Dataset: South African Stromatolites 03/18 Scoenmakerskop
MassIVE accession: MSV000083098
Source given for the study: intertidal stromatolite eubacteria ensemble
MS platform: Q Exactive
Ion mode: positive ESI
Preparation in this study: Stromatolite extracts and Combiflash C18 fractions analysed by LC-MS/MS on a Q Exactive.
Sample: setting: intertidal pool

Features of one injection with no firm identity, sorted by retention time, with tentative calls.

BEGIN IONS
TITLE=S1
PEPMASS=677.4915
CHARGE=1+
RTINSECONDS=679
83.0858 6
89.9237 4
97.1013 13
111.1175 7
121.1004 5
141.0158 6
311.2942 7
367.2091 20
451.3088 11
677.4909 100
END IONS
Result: Small ions: 111.1175 C8H15+, 97.1013 C7H13+, 83.0858 C6H11+. Formula: undetermined. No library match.

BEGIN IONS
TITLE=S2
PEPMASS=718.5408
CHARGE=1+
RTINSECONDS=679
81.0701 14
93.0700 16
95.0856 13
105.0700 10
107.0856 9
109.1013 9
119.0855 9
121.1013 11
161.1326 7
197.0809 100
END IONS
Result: Candidate ion formulas, none certain: C46H72NO5+, score 0.52; C39H77NO8P+, score 0.31. Assuming C46H72NO5+: peaks explained: 197.0809 C10H13O4+, 93.0700 C7H9+. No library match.

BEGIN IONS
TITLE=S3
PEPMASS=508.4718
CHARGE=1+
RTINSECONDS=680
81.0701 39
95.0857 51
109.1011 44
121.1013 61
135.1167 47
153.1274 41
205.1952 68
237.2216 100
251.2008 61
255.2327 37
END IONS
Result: Ion formula probably C32H62NO3+. A better scan would help confirm this.

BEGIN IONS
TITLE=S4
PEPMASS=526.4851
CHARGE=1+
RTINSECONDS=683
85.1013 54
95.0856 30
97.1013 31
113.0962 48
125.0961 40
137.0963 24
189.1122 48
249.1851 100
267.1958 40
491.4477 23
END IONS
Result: Losses from the precursor: H2O + NH3 to 491.4477. Small ions: 125.0961 C8H13O+, 113.0962 C7H13O+, 85.1013 C6H13+. Candidate ion formulas, none certain: C32H64NO4+, score 0.73. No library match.

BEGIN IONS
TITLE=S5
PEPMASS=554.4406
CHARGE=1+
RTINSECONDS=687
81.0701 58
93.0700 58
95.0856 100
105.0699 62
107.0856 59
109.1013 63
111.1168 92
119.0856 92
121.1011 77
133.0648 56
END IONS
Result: Small ions: 119.0856 C9H11+, 111.1168 C8H15+, 95.0856 C7H11+. Candidate ion formulas, none certain: C32H60NO6+, score 0.45. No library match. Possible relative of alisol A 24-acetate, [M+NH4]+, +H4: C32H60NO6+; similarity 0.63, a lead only.

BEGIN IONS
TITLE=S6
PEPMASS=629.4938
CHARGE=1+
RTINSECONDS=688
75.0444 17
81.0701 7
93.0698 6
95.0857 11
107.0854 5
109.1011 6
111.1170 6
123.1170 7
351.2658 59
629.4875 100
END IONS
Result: Small ions: 123.1170 C9H15+, 95.0857 C7H11+, 75.0444 C3H7O2+. Formula: undetermined. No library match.

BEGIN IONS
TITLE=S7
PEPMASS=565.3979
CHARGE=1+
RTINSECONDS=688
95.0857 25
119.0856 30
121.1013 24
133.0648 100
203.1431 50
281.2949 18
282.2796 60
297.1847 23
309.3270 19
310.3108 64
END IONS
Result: Small ions: 119.0856 C9H11+, 95.0857 C7H11+. Candidate ion formulas, none certain: C28H58N2O7P+, score 0.11. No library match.

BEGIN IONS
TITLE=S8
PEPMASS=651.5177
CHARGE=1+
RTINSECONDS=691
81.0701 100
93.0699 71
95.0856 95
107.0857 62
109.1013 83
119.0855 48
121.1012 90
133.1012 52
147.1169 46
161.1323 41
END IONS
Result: Small ions: 109.1013 C8H13+, 95.0856 C7H11+, 81.0701 C6H9+. Candidate ion formulas, none certain: C39H71O7+, score 0.18; C43H71O2S+, score 0.13. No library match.
